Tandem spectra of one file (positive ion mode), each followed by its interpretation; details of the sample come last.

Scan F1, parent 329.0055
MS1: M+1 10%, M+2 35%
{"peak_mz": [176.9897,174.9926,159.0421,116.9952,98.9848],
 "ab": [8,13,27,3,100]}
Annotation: Ion formula probably C9H19Cl3O4P+. What was isolated is the M+2 isotope of that ion. Retention 628 s. Energy setting: 27.5.

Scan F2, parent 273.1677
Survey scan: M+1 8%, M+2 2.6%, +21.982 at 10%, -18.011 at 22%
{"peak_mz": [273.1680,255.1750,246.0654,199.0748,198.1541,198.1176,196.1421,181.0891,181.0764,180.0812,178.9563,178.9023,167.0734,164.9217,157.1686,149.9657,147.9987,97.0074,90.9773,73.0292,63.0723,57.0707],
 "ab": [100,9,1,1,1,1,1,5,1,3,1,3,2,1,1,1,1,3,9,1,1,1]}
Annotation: The ion is C12H26NaO5+. Another ion of the same compound would help confirm this. Retention 632 s. Energy setting: 27.5.

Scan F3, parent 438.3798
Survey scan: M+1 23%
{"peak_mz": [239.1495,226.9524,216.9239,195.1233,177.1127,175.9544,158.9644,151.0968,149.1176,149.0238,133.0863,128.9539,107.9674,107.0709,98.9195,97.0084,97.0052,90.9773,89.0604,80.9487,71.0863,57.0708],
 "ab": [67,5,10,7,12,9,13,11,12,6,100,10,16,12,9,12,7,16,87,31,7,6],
 "assignment": ["C10H23O6+","","","C8H19O5+","","","","C6H15O4+","C7H17O3+","","","","","C4H11O3+","","","","","","","C5H11+","C4H9+"]}
Annotation: Ion C23H52NO6+, likely [M+NH4]+ of C23H48O6; structure open. Likely class: Organooxygen compounds. Estimated probability 0.89. Retention 632 s. Energy setting: 27.5.
Structure candidates for C23H48O6 [M+NH4]+, most likely first: 2-[2-[2-[2-(2-tridecoxyethoxy)ethoxy]ethoxy]ethoxy]ethanol, CCCCCCCCCCCCCOCCOCCOCCOCCOCCO 30% | CCCCCCCCCCCC(C)OCCOCCOCCOCCOCCO (in silico) 7% | not listed 63%

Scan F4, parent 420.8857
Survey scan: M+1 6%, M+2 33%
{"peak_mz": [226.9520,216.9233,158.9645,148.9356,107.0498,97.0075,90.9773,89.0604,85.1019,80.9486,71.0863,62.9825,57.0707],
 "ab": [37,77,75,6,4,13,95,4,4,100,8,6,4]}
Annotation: Reads as inorganic or metal-containing ion. Estimated probability 0.80. Retention 629 s. Energy setting: 27.5.

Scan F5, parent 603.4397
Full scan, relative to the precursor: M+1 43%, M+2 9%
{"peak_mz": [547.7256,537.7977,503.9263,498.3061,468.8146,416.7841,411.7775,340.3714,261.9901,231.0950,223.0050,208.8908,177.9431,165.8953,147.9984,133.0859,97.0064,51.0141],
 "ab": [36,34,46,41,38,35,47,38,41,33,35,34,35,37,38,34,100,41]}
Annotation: The ion is C35H64KO5+. Another ion of the same compound would help confirm this. Much of the strong signal is not assigned to this ion. Retention 631 s. Energy setting: 27.5.

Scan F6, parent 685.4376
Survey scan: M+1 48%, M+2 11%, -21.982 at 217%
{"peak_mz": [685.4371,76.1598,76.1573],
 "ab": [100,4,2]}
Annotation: The ion is C42H63NaO4P+. Another ion of the same compound would help confirm this. Retention 632 s. Energy setting: 27.5.

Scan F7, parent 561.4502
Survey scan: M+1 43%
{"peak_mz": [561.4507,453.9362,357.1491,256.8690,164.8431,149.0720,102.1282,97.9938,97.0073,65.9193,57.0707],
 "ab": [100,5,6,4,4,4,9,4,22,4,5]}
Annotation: The ion is C33H62NaO5+. Another ion of the same compound would help confirm this. Retention 631 s. Energy setting: 27.5.

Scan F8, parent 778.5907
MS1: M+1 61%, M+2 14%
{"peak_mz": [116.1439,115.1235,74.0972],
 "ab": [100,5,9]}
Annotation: By mass alone: 116.1439 C7H18N+, 74.0972 C4H12N+. Retention 636 s. Energy setting: 27.5.

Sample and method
Organism: Homo sapiens
Mass spectrometer: Thermo Q Exactive Orbitrap
Time: day 6
Extract: hexane phase
Treatment: adipogenic differentiation cocktail
Strain: TERT-hWA
Method: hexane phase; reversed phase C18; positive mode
Material: Adipocyte spheroids
Study: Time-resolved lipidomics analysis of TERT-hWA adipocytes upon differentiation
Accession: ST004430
